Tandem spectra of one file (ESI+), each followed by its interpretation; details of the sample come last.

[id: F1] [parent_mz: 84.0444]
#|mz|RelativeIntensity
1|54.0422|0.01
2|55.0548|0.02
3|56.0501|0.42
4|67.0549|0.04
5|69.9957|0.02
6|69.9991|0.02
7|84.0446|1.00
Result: Likely formula C4H5NO ([M+H]+, ion C4H6NO+). The spectrum may be mixed. Retention time: 18.5 min. Energy setting: 30.
Peak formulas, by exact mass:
56.0501 C3H6N+ loss of CO
84.0446 C4H6NO+ (precursor)

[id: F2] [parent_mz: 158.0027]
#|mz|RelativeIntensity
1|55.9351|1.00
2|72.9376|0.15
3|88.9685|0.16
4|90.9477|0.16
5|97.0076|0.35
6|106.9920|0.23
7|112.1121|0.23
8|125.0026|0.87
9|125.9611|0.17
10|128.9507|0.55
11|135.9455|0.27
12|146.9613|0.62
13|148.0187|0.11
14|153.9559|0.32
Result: Likely inorganic or metal-containing ion. The spectrum may be mixed. Retention time: 18.2 min. Energy setting: 30.

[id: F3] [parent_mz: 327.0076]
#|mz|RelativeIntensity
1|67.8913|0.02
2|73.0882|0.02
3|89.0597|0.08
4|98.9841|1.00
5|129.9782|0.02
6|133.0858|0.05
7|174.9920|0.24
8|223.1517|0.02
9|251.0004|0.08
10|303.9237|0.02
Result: Best ion formula, uncertain: C9H19Cl3O4P+. Retention time: 18.3 min. Energy setting: 30.
Candidates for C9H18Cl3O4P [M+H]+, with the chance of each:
19% Tris(2-chloropropyl) phosphate, CC(Cl)COP(=O)(OCC(C)Cl)OCC(C)Cl
17% Tris(1-chloro-2-propyl)phosphate, CC(CCl)OP(=O)(OC(C)CCl)OC(C)CCl
6% bis(1-chloropropan-2-yl) 2-chloropropyl phosphate, CC(Cl)COP(=O)(OC(C)CCl)OC(C)CCl
4% 1-chloropropan-2-yl bis(2-chloropropyl) phosphate, CC(Cl)COP(=O)(OCC(C)Cl)OC(C)CCl
4% Tris(3-chloropropyl) phosphate, O=P(OCCCCl)(OCCCCl)OCCCCl
50% other

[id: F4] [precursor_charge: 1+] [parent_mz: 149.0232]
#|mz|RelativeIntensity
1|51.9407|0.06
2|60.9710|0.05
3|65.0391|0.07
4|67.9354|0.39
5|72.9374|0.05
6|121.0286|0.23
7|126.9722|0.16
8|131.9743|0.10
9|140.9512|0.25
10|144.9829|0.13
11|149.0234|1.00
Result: The ion is C8H5O3+. Possibly formed in the source. Retention time: 18.2 min. Energy setting: 30.

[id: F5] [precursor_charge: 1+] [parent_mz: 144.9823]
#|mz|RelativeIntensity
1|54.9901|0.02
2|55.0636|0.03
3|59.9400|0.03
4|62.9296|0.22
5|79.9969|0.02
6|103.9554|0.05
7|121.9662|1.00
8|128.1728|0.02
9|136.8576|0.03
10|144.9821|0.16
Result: Likely inorganic or metal-containing ion. Retention time: 17.8 min. Energy setting: 30.

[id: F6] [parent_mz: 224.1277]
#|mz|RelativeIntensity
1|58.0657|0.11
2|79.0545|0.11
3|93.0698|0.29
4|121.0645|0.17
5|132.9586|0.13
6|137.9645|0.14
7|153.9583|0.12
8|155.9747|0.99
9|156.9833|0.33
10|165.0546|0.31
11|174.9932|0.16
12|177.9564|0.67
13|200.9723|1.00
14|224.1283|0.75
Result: Best ion formula, uncertain: C12H18NO3+. A better scan would help confirm this. Some main peaks are unassigned, so the spectrum may be mixed. The spectrum may be mixed. Retention time: 18.3 min. Energy setting: 30.

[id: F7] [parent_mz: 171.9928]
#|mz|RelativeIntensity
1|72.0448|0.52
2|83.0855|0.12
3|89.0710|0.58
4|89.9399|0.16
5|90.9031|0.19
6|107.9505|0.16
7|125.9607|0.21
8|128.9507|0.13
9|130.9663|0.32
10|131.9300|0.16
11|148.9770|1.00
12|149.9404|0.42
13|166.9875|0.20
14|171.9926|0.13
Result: Likely inorganic or metal-containing ion. Retention time: 18.2 min. Energy setting: 30.

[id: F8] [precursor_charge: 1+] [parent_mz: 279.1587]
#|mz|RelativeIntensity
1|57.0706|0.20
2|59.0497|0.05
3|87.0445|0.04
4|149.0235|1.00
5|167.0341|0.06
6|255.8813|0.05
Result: [M+H]+ of C16H22O4; a weak lead is MEHP, CCCCC(CC)COC(=O)c1ccccc1C(=O)O or something close to it. Likely class: Benzene and substituted derivatives. Retention time: 18.4 min. Energy setting: 30.
Candidates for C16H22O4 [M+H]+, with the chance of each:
34% MEHP, CCCCC(CC)COC(=O)c1ccccc1C(=O)O
4% Octyl hydrogen phthalate, CCCCCCCCOC(=O)c1ccccc1C(=O)O
62% other
Peak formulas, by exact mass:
57.0706 C4H9+
59.0497 C3H7O+
149.0235 C8H5O3+
167.0341 C8H7O4+

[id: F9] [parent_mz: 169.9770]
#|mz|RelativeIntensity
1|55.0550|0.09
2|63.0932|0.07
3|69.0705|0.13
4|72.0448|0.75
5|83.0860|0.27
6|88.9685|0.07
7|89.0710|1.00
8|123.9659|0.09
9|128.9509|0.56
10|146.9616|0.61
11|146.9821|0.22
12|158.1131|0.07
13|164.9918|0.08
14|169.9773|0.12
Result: Likely inorganic or metal-containing ion. A better scan would help confirm this. Retention time: 18.4 min. Energy setting: 30.

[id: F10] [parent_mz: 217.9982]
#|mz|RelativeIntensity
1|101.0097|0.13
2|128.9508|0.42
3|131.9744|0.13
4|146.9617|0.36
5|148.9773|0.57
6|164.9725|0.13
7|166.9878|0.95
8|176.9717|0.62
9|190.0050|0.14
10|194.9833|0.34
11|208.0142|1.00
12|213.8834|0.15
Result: Likely inorganic or metal-containing ion. Retention time: 18.3 min. Energy setting: 30.

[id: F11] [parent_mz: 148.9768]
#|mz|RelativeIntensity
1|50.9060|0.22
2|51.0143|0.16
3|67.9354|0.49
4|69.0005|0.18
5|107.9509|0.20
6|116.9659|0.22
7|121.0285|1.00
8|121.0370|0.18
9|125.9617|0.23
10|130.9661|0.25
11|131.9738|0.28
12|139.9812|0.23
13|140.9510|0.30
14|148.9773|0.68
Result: Likely inorganic or metal-containing ion. The spectrum may be mixed. Retention time: 18.4 min. Energy setting: 30.

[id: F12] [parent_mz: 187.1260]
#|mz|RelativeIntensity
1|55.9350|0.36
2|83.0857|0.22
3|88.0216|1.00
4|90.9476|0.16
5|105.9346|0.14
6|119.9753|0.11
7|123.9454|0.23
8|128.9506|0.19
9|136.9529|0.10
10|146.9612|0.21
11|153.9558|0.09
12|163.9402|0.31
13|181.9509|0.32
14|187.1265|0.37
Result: The ion is C9H19N2S+. A better scan would help confirm this. Some main peaks are unassigned, so the spectrum may be mixed. Retention time: 18.4 min. Energy setting: 30.

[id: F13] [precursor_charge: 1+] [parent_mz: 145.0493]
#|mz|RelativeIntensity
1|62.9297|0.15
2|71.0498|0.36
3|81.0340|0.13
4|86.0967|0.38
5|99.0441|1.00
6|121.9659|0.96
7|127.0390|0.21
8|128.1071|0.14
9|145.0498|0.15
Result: Mass differences fit H2O to 127.0390, CH2O2 to 99.0441, CH2O2 + H2O to 81.0340, C2H2O3 to 71.0498. Small ions: 127.0390 C6H7O3+, 99.0441 C5H7O2+, 81.0340 C5H5O+, 71.0498 C4H7O+. Retention time: 18.5 min. Energy setting: 30.

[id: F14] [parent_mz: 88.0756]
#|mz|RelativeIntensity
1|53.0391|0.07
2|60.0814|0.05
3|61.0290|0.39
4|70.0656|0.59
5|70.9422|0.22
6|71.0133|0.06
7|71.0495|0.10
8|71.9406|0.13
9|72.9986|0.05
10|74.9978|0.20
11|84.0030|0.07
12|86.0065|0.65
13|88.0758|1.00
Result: Likely formula C4H9NO ([M+H]+, ion C4H10NO+). Retention time: 18.3 min. Energy setting: 30.

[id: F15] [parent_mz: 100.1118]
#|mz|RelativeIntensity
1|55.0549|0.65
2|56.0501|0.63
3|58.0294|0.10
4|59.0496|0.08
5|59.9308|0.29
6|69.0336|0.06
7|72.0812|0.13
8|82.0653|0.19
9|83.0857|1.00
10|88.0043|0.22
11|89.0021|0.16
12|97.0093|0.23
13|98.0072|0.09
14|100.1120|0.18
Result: Best ion formula, uncertain: C6H14N+. The call may need more than this one scan. The spectrum may be mixed. Retention time: 18.3 min. Energy setting: 30.
Candidates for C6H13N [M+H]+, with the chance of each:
42% Cyclohexylamine, NC1CCCCC1
58% other
Peak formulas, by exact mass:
55.0549 C4H7+ loss of C2H7N
56.0501 C3H6N+ loss of C3H8
72.0812 C4H10N+ loss of C2H4
83.0857 C6H11+ loss of NH3
100.1120 C6H14N+ (precursor)

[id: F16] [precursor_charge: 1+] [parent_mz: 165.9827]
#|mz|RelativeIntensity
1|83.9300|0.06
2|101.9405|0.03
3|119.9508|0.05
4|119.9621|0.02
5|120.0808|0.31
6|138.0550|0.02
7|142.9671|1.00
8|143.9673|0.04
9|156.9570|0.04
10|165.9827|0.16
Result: Likely inorganic or metal-containing ion. Retention time: 18.5 min. Energy setting: 30.

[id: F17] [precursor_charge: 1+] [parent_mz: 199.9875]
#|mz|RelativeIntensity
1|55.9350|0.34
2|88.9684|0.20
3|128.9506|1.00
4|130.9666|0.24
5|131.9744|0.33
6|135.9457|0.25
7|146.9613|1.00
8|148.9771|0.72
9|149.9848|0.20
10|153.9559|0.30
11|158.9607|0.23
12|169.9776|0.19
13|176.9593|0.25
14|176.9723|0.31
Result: Likely inorganic or metal-containing ion. Retention time: 18.4 min. Energy setting: 30.

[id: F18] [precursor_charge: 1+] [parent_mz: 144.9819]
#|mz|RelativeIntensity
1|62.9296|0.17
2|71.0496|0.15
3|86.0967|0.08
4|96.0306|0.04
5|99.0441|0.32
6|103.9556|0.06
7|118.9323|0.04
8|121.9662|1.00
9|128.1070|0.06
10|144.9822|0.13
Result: Likely inorganic or metal-containing ion. The spectrum may be mixed. Retention time: 18.3 min. Energy setting: 30.

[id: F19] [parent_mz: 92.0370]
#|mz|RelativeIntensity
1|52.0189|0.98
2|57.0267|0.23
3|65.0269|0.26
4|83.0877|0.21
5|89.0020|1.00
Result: Mass differences fit HCN to 65.0269. Small ions: 52.0189 C3H2N+. Retention time: 18.1 min. Energy setting: 30.

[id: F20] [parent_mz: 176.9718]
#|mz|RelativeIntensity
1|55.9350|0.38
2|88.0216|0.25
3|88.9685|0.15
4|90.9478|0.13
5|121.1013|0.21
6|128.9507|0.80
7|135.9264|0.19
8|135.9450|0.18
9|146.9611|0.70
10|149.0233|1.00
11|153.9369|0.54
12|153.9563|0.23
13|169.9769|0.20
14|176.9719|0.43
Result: Likely inorganic or metal-containing ion. Retention time: 18.2 min. Energy setting: 30.

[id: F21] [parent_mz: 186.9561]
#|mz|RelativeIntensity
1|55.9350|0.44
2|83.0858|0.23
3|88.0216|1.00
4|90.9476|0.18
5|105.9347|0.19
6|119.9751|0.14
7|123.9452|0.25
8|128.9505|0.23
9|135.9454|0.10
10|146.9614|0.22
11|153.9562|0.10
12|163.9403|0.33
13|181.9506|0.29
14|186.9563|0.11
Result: Likely inorganic or metal-containing ion. The spectrum may be mixed. Retention time: 18.4 min. Energy setting: 30.

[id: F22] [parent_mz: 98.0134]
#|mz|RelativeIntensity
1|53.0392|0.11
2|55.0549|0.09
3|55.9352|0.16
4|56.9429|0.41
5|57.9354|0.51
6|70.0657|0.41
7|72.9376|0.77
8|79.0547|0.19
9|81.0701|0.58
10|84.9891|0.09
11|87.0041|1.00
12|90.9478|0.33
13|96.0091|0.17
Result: Unassigned. The spectrum may be mixed. Retention time: 18.4 min. Energy setting: 30.

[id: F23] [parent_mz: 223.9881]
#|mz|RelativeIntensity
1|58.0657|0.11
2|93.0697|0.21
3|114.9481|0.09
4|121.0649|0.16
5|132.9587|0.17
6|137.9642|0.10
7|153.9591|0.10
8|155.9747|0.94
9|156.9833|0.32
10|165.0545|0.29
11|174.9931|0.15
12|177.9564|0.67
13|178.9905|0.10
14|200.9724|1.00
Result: Likely inorganic or metal-containing ion. Retention time: 18.4 min. Energy setting: 30.

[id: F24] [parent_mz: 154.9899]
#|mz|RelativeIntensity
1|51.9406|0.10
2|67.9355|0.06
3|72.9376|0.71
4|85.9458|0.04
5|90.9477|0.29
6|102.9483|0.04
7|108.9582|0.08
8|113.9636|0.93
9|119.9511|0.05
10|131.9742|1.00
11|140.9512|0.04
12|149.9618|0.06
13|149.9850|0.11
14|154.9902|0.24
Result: Likely inorganic or metal-containing ion. Retention time: 18.4 min. Energy setting: 30.

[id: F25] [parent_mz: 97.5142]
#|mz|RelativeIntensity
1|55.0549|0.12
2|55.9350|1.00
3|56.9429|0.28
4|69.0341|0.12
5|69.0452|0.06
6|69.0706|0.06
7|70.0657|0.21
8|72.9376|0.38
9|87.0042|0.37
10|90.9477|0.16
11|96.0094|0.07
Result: Unknown. The spectrum may be mixed. Retention time: 18.4 min. Energy setting: 30.

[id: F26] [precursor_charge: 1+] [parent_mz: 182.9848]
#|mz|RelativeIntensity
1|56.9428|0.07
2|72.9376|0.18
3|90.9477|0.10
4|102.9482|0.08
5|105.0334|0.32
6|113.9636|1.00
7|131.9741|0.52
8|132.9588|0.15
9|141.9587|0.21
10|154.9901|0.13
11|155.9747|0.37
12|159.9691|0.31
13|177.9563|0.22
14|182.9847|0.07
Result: Likely inorganic or metal-containing ion. Retention time: 18.4 min. Energy setting: 30.

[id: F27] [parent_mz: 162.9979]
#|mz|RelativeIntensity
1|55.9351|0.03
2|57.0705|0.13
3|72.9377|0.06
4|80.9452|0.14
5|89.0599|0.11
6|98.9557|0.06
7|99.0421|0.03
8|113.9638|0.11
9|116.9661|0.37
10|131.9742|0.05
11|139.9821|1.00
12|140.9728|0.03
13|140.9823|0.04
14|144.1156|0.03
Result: Likely inorganic or metal-containing ion. The spectrum may be mixed. Retention time: 18.4 min. Energy setting: 30.

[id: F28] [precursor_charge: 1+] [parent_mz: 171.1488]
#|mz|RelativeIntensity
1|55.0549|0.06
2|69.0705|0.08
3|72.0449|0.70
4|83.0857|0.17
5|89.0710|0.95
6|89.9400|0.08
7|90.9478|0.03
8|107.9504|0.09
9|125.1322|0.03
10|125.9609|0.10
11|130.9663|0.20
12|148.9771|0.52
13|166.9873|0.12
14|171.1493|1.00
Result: Tentatively 3-Cyclohexyl-1,1-dimethylurea, CN(C)C(=O)NC1CCCCC1 (C9H18N2O, [M+H]+). Retention time: 18.3 min. Energy setting: 30.
Candidates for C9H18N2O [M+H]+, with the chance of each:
59% 3-Cyclohexyl-1,1-dimethylurea, CN(C)C(=O)NC1CCCCC1
41% other
Peak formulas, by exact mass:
55.0549 C4H7+
69.0705 C5H9+
72.0449 C3H6NO+ loss of C6H13N
83.0857 C6H11+ loss of C3H8N2O
89.0710 C3H9N2O+ loss of C6H10
171.1493 C9H19N2O+ (precursor)

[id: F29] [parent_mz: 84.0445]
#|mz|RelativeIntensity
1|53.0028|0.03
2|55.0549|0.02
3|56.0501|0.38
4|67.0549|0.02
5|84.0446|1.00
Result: Likely formula C4H5NO ([M+H]+, ion C4H6NO+). The spectrum may be mixed. Retention time: 18.2 min. Energy setting: 30.
Peak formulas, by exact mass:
53.0028 C3HO+ loss of CH5N
56.0501 C3H6N+ loss of CO
84.0446 C4H6NO+ (precursor)

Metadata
Acquired on: Thermo Scientific Q Exactive Plus
Repository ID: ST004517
